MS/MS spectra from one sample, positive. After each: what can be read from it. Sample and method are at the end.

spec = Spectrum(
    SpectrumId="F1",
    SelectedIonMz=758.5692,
    ions=[(184.0152,100,"C7H7NO3P+"),(281.1123,11),(429.0432,9),(503.2241,10),(504.4582,5),(673.4983,6),(698.4467,4),(699.6368,4),(700.6011,6)]
)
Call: Tentative composition C42H81NO8P+. Likely class: Glycerophospholipids. tR 29.9 min.

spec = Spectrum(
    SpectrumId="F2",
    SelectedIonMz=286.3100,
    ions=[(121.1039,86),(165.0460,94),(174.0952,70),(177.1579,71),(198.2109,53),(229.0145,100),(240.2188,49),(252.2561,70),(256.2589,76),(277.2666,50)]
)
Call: Composition C18H40NO+; not identified further. This scan alone may not settle the call. Some main peaks are unassigned, so the spectrum may be mixed. tR 37.6 min.

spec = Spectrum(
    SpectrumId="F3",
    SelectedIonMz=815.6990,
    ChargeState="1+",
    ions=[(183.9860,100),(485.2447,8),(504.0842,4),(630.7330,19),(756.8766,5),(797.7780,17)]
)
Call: Tentative composition C47H96N2O6P+. tR 42.8 min.

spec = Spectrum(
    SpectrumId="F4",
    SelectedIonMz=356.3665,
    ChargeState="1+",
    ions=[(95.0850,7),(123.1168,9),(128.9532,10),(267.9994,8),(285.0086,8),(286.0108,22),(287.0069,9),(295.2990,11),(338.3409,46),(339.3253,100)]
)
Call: Fragments with one fitting formula: 123.1168 C9H15+, 95.0850 C7H11+. tR 36.2 min.

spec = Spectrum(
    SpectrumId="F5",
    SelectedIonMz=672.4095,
    ions=[(105.0695,100,"C8H9+"),(121.0646,23,"C8H9O+"),(131.0848,7,"C10H11+"),(133.0856,39),(147.0805,25,"C10H11O+"),(149.0965,4,"C10H13O+"),(165.0910,11,"C10H13O2+"),(177.1128,5),(225.1271,39,"C16H17O+"),(269.1525,11,"C18H21O2+")]
)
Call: C38H58NO9+; most likely C38H54O9 as [M+NH4]+. No structure assigned. tR 13.8 min.
Possible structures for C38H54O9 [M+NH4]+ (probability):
- 0.15 CC(OCCOCCOCCOCCOCCOCCOCCOCCOc1ccc(C(C)c2ccccc2)cc1)c1ccccc1 (in silico)
- 0.85 not listed

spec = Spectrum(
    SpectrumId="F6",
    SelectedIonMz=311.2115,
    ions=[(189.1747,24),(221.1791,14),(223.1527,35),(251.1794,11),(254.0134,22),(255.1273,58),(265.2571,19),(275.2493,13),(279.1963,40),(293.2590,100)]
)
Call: Tentative composition C20H27N2O+. This scan alone may not settle the call. Some main peaks are unassigned, so the spectrum may be mixed. tR 12.0 min.

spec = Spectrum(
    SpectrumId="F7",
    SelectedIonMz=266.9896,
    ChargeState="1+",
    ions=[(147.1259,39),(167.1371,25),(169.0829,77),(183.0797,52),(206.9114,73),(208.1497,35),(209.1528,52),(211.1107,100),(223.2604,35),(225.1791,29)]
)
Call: Reads as inorganic or metal-containing ion. This scan alone may not settle the call. tR 43.9 min.

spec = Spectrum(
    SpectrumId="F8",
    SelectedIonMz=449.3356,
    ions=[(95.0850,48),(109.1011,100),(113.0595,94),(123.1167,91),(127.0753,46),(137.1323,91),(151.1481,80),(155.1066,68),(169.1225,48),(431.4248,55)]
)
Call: Candidate ion formulas, none certain: C26H45N2O4+ (score 0.19, explains 86%). Fragments with one fitting formula: 169.1225 C10H17O2+, 155.1066 C9H15O2+, 151.1481 C11H19+, 137.1323 C10H17+, 127.0753 C7H11O2+, 123.1167 C9H15+, 113.0595 C6H9O2+, 109.1011 C8H13+, 95.0850 C7H11+. tR 54.3 min.

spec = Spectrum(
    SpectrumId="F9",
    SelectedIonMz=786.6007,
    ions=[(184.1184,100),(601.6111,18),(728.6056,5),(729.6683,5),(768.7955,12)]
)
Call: Tentative composition C44H85NO8P+. Some main peaks are unassigned, so the spectrum may be mixed. tR 31.9 min.

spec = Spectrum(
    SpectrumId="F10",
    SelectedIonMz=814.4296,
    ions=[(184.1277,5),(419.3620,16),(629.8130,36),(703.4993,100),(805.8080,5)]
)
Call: Composition C51H60NO8+; not identified further. This scan alone may not settle the call. Some main peaks are unassigned, so the spectrum may be mixed. tR 18.5 min.

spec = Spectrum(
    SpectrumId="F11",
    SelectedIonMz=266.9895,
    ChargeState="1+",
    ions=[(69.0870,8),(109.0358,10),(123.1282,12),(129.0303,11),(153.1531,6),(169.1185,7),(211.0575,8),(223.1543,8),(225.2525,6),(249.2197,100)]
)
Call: Reads as inorganic or metal-containing ion. This scan alone may not settle the call. tR 29.7 min.

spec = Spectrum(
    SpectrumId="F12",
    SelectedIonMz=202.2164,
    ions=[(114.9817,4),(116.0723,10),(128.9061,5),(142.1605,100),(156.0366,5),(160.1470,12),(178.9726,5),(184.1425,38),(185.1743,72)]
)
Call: Tentative composition C12H28NO+. Some main peaks are unassigned, so the spectrum may be mixed. tR 46.1 min.

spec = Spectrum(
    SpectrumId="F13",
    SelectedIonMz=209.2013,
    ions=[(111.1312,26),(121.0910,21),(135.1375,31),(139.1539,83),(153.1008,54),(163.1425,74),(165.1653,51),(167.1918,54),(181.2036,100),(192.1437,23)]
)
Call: Precursor loses C2H2O to 167.1918. tR 16.2 min.

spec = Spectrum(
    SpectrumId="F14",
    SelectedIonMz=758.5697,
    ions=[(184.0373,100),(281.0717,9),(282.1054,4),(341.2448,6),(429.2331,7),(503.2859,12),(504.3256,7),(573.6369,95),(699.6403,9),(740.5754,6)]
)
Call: Tentative composition C42H81NO8P+. tR 42.8 min.

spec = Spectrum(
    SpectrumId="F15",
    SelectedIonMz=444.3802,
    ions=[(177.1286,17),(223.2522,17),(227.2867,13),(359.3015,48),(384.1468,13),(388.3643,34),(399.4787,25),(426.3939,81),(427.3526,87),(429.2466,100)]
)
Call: Precursor loses NH3 to 427.3526. tR 28.3 min.

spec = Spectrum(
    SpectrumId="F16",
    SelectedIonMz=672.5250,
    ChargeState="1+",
    ions=[(97.1016,8,"C7H13+"),(117.0906,13,"C6H13O2+"),(133.0858,100,"C6H13O3+"),(177.1116,22,"C8H17O4+"),(181.1947,5,"C13H25+"),(184.0732,24,"C9H12O4+•"),(204.9601,5),(254.0544,5),(363.2731,5,"C19H39O6+"),(547.7335,5)]
)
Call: Tentatively CCCCCCCCCCCCCCOCCOCCOCCOCCOCCOCCOCCOCCOCCOCCO or a related isomer (C34H70O11, [M+NH4]+). Likely class: Organooxygen compounds. tR 22.5 min.
Possible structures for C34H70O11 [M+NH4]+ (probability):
- 0.33 CCCCCCCCCCCCCCOCCOCCOCCOCCOCCOCCOCCOCCOCCOCCO
- 0.67 not listed

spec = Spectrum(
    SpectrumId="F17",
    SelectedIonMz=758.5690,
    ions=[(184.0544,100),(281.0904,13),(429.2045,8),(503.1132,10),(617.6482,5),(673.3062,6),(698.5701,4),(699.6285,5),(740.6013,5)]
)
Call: Tentative composition C42H81NO8P+. Some main peaks are unassigned, so the spectrum may be mixed. tR 37.4 min.

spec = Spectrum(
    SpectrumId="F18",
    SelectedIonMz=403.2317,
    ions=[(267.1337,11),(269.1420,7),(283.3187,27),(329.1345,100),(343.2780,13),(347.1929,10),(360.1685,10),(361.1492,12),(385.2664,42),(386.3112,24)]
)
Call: Tentative composition C20H35O8+. This scan alone may not settle the call. Some main peaks are unassigned, so the spectrum may be mixed. tR 17.2 min.

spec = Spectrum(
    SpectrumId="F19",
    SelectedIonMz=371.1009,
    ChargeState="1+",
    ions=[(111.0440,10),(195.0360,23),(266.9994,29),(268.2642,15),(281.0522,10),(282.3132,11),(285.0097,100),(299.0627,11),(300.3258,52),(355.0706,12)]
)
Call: Fragments with one fitting formula: 111.0440 C6H7O2+. tR 45.3 min.

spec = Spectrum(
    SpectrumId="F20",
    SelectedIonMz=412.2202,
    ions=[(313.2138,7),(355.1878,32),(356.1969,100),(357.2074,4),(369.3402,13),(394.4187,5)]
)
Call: Candidate ion formulas, none certain: C21H31N3NaO4+ (score 0.11, explains 52%). tR 14.4 min.

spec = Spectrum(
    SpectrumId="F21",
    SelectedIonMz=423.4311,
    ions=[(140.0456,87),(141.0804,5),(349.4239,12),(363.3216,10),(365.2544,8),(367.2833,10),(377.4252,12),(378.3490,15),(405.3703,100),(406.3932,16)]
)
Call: Precursor loses CH2O2 to 377.4252. Fragments with one fitting formula: 140.0456 C5H6N3O2+. tR 29.5 min.

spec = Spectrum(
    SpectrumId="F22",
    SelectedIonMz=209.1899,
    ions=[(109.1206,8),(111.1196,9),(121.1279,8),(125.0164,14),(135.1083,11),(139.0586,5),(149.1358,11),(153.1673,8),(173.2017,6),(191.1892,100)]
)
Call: Composition C14H25O+; not identified further. This scan alone may not settle the call. Some main peaks are unassigned, so the spectrum may be mixed. tR 14.8 min.

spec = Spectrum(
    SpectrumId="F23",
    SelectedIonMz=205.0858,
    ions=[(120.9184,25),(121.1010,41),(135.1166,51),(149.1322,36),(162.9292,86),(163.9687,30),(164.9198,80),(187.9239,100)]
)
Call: Unknown. tR 31.2 min.

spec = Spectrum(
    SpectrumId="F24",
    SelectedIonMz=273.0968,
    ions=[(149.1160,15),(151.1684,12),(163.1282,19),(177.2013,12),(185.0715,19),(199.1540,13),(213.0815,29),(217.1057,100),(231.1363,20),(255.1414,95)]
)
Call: Tentative composition C12H17O7+. Some main peaks are unassigned, so the spectrum may be mixed. tR 16.8 min.

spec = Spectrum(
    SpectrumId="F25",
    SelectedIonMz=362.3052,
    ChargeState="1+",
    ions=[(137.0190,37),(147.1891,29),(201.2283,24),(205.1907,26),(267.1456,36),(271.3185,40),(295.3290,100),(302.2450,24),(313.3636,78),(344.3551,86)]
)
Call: Tentative composition C23H40NO2+. Some main peaks are unassigned, so the spectrum may be mixed. tR 36.7 min.

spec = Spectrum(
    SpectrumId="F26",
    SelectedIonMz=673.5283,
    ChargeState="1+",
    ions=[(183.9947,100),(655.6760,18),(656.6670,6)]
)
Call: Candidate ion formulas, none certain: C37H74N2O6P+ (score 0.11, explains 35%). tR 40.1 min.

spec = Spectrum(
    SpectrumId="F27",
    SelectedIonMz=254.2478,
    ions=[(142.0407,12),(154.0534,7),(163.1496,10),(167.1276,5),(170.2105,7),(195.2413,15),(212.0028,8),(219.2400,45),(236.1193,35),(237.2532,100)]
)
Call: Composition C16H32NO+; not identified further. This scan alone may not settle the call. Some main peaks are unassigned, so the spectrum may be mixed. tR 39.0 min.

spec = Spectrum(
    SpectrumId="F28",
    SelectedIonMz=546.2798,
    ions=[(110.0209,4,"C3H5NNaO2+"),(120.9659,23),(121.0645,9,"C8H9O+"),(133.0858,18,"C6H13O3+"),(165.0908,9,"C10H13O2+"),(207.9979,100,"C3H8NNaO6P+"),(247.2056,13,"C17H27O+"),(291.2315,15,"C19H31O2+"),(339.2890,60,"C21H39O3+"),(459.2479,9,"C21H41NaO7P+")]
)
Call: C24H46NNaO9P+; most likely C24H46NO9P as [M+Na]+. No structure assigned. Likely class: Glycerophospholipids. tR 15.8 min.

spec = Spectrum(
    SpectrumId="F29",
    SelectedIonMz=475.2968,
    ions=[(128.9536,5),(194.8907,4),(244.1966,4),(272.1708,4),(307.1094,23,"C16H20O4P+"),(363.1714,100,"C20H28O4P+"),(419.2352,24,"C24H36O4P+")]
)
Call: Tentative composition C28H44O4P+. The call may need more than this one scan. tR 18.9 min.
Possible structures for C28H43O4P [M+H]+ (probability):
- 0.22 bis(2,4-ditert-butylphenyl) hydrogen phosphate, CC(C)(C)c1ccc(OP(=O)(O)Oc2ccc(C(C)(C)C)cc2C(C)(C)C)c(C(C)(C)C)c1
- 0.04 bis(3,5-ditert-butyl-4-hydroxyphenyl)phosphinic acid, CC(C)(C)c1cc(P(=O)(O)c2cc(C(C)(C)C)c(O)c(C(C)(C)C)c2)cc(C(C)(C)C)c1O
- 0.03 CC(C)(C)c1cc(-c2cc(C(C)(C)C)cc(C(C)(C)C)c2OP(O)O)c(O)c(C(C)(C)C)c1
- 0.03 bis(3,5-ditert-butylphenyl) hydrogen phosphate, CC(C)(C)c1cc(OP(=O)(O)Oc2cc(C(C)(C)C)cc(C(C)(C)C)c2)cc(C(C)(C)C)c1
- 0.68 not listed

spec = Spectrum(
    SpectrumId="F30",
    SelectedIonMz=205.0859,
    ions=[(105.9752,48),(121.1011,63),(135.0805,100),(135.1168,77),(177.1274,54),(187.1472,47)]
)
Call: Tentative composition C12H13O3+. tR 26.3 min.

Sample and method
Organism: Homo sapiens
Mass spectrometer: LTQ Orbitrap Velos
Sample: method: lipidomics LC-MS/MS, positive mode, HSS T3, LTQ Orbitrap Velos; time: 36 h; treatment: icMERS-CoV infection; material: primary lung fibroblasts
Study: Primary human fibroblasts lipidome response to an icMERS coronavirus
